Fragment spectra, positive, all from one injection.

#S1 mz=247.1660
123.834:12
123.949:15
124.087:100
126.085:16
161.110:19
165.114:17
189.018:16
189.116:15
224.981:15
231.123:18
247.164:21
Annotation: Tentative composition C12H19N6+. This scan alone may not settle the call. Elutes at 9.9 min.

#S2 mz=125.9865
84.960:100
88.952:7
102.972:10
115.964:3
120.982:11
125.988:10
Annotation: Reads as inorganic or metal-containing ion. Elutes at 10.0 min.

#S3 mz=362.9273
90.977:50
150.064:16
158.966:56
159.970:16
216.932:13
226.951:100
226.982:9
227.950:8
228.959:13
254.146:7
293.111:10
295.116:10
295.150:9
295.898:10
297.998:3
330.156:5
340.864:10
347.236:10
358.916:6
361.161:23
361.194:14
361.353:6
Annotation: Reads as inorganic or metal-containing ion. Elutes at 9.9 min.

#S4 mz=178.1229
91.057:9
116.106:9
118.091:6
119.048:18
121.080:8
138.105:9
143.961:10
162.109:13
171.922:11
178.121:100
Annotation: Composition C11H16NO+; not identified further. This scan alone may not settle the call. Elutes at 9.9 min.

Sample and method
Instrument: maXis
Study design: Forensic study of skin chemistry from swabs of volunteers' hands (fingers and palm) and of their personal objects such as phones, keys and wallets. Samples come from many healthy volunteers, analysed by LC-MS/MS.
Method: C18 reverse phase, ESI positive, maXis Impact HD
Run type: blank
Data set: Forensic study, swabs of hands and objects, 80 volunteers.
